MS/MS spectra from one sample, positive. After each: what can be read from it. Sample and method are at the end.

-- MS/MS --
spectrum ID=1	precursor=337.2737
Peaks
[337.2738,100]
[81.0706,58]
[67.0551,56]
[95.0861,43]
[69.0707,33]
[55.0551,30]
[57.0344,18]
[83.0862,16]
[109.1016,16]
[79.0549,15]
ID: Likely the lipid MG 18:2 (C21H38O4, [M+H-H2O]+). Collision energy 27.5.
Peaks: 337.2738 C21H37O3+ precursor; 109.1016 C8H13+; 95.0861 C7H11+; 83.0862 C6H11+; 81.0706 C6H9+; 79.0549 C6H7+; 69.0707 C5H9+; 67.0551 C5H7+; 57.0344 C3H5O+; 55.0551 C4H7+

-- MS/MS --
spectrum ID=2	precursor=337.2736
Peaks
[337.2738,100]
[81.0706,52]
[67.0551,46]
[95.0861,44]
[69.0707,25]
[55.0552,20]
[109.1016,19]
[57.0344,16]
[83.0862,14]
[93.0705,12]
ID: Likely the lipid MG 18:2 (C21H38O4, [M+H-H2O]+). Collision energy 27.5.
Peaks: 337.2738 C21H37O3+ precursor; 109.1016 C8H13+; 95.0861 C7H11+; 93.0705 C7H9+; 83.0862 C6H11+; 81.0706 C6H9+; 69.0707 C5H9+; 67.0551 C5H7+; 57.0344 C3H5O+; 55.0552 C4H7+

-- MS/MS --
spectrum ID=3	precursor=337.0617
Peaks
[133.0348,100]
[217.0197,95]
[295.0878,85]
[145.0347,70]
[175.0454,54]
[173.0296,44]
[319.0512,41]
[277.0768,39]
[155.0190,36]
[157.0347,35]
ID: Neutral losses: H2O to 319.0512. No formula scored well. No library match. Collision energy 27.5.

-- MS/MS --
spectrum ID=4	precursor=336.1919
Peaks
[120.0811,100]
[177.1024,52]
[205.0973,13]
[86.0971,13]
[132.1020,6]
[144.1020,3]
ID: Ion C17H26N3O4+, likely [M+H]+ of C17H25N3O4; structure open. Collision energy 27.5.
Chance of each structure for C17H25N3O4 [M+H]+: Gly-Phe-Leu, CC(C)CC(NC(=O)C(Cc1ccccc1)NC(=O)CN)C(=O)O (0.20); Gly-Phe-Ile, CCC(C)C(NC(=O)C(Cc1ccccc1)NC(=O)CN)C(=O)O (0.06); Phe-Gly-Leu, CC(C)CC(NC(=O)CNC(=O)C(N)Cc1ccccc1)C(=O)O (0.03); other (0.71)
Peaks: 205.0973 C11H13N2O2+; 177.1024 C10H13N2O+; 132.1020 C6H14NO2+; 120.0811 C8H10N+; 86.0971 C5H12N+

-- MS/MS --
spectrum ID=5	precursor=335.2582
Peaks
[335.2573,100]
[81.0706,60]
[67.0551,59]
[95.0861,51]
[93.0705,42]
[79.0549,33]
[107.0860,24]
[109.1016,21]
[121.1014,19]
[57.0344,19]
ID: A weak lead: MG 18:3, C21H36O4, [M+H-H2O]+. Collision energy 27.5.
Peaks: 335.2573 C21H35O3+ precursor; 121.1014 C9H13+; 109.1016 C8H13+; 107.0860 C8H11+; 95.0861 C7H11+; 93.0705 C7H9+; 81.0706 C6H9+; 79.0549 C6H7+; 67.0551 C5H7+; 57.0344 C3H5O+

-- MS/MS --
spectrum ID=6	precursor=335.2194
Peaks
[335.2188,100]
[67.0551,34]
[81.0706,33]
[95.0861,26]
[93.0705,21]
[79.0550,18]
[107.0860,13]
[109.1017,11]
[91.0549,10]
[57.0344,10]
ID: Ion C18H32NaO4+, likely [M+Na]+ of C18H32O4; structure open. Collision energy 27.5.
Peaks: 335.2188 C18H32NaO4+ precursor; 109.1017 C8H13+; 107.0860 C8H11+; 95.0861 C7H11+; 93.0705 C7H9+; 91.0549 C7H7+; 81.0706 C6H9+; 79.0550 C6H7+; 67.0551 C5H7+; 57.0344 C3H5O+

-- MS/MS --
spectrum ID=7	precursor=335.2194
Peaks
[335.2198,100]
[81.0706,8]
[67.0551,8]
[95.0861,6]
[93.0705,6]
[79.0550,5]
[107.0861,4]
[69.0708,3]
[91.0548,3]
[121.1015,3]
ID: Ion C18H32NaO4+, likely [M+Na]+ of C18H32O4; structure open. Collision energy 27.5.
Peaks: 335.2198 C18H32NaO4+ precursor; 121.1015 C9H13+; 107.0861 C8H11+; 95.0861 C7H11+; 93.0705 C7H9+; 91.0548 C7H7+; 81.0706 C6H9+; 79.0550 C6H7+; 69.0708 C5H9+; 67.0551 C5H7+

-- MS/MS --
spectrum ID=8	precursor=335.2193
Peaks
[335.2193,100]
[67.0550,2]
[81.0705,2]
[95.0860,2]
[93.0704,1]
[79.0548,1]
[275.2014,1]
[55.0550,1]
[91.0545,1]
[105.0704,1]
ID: Ion C18H32NaO4+, likely [M+Na]+ of C18H32O4; structure open. Collision energy 27.5.
Peaks: 335.2193 C18H32NaO4+ precursor; 275.2014 C18H27O2+ (H5NaO2 lost); 105.0704 C8H9+; 95.0860 C7H11+; 93.0704 C7H9+; 91.0545 C7H7+; 81.0705 C6H9+; 79.0548 C6H7+; 67.0550 C5H7+; 55.0550 C4H7+

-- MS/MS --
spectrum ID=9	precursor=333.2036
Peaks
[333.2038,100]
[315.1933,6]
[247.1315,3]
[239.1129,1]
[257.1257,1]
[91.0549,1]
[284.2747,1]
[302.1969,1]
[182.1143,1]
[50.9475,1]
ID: Ion formula probably C18H30NaO4+. Collision energy 27.5.
Peaks: 333.2038 C18H30NaO4+ precursor; 315.1933 C18H28NaO3+ (H2O lost); 247.1315 C13H20NaO3+ (C5H10O lost); 91.0549 C7H7+

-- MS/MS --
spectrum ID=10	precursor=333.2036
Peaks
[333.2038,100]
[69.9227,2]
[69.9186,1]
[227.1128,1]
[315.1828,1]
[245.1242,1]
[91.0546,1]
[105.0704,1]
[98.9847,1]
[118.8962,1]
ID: Ion formula probably C18H30NaO4+. This spectrum alone may not be enough to confirm it. Collision energy 27.5.

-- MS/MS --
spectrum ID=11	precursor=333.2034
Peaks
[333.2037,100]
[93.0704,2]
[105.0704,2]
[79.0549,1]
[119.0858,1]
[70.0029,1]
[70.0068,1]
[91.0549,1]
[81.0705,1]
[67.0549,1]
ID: Ion formula probably C18H30NaO4+. Collision energy 27.5.
Peaks: 333.2037 C18H30NaO4+ precursor; 119.0858 C9H11+; 105.0704 C8H9+; 93.0704 C7H9+; 91.0549 C7H7+; 81.0705 C6H9+; 79.0549 C6H7+; 67.0549 C5H7+

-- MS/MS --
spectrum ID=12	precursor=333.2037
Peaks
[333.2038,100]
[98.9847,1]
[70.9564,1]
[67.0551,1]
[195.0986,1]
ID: Ion formula probably C18H30NaO4+. Collision energy 27.5.
Peaks: 333.2038 C18H30NaO4+ precursor; 67.0551 C5H7+

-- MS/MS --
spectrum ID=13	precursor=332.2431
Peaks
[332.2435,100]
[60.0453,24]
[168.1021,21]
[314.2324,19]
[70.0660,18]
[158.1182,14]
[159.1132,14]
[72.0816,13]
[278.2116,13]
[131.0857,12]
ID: Ion formula probably C17H34NO5+. Collision energy 27.5.
Peaks: 332.2435 C17H34NO5+ precursor; 278.2116 C17H28NO2+ (3 H2O lost); 168.1021 C9H14NO2+; 158.1182 C8H16NO2+; 131.0857 C10H11+; 72.0816 C4H10N+; 70.0660 C4H8N+; 60.0453 C2H6NO+

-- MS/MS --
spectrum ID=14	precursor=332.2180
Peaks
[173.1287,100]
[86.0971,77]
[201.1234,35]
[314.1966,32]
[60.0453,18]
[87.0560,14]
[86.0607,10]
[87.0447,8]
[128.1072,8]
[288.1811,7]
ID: Tentatively Ser-Ile-Leu, CCC(C)C(NC(=O)C(N)CO)C(=O)NC(CC(C)C)C(=O)O or a related isomer (C15H29N3O5, [M+H]+). Class: Carboxylic acids and derivatives. Collision energy 27.5.
Chance of each structure for C15H29N3O5 [M+H]+: Ser-Ile-Ile, CCC(C)C(NC(=O)C(NC(=O)C(N)CO)C(C)CC)C(=O)O (0.16); Ser-Ile-Leu, CCC(C)C(NC(=O)C(N)CO)C(=O)NC(CC(C)C)C(=O)O (0.10); Ser-Leu-Leu, CC(C)CC(NC(=O)C(CC(C)C)NC(=O)C(N)CO)C(=O)O (0.04); Ser-Leu-Ile, CCC(C)C(NC(=O)C(CC(C)C)NC(=O)C(N)CO)C(=O)O (0.04); other (0.66)
Peaks: 288.1811 C14H26NO5+ (CH4N2 lost); 201.1234 C9H17N2O3+; 173.1287 C8H17N2O2+; 128.1072 C7H14NO+; 87.0560 C3H7N2O+; 87.0447 C4H7O2+; 86.0971 C5H12N+; 86.0607 C4H8NO+; 60.0453 C2H6NO+

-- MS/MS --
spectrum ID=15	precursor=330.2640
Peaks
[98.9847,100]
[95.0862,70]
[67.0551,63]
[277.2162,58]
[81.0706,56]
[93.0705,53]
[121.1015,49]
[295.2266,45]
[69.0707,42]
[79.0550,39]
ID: Ion C18H36NO4+, likely [M+NH4]+ of C18H32O4; structure open. Collision energy 27.5.
Peaks: 277.2162 C18H29O2+ (2 H2O + NH3 lost); 121.1015 C9H13+; 95.0862 C7H11+; 93.0705 C7H9+; 81.0706 C6H9+; 79.0550 C6H7+; 69.0707 C5H9+; 67.0551 C5H7+

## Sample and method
Study organism: Broussonetia papyrifera
Instrument: Q Exactive
Study: Reference metabolome of Broussonetia papyrifera, several tissues, redundant spectra removed
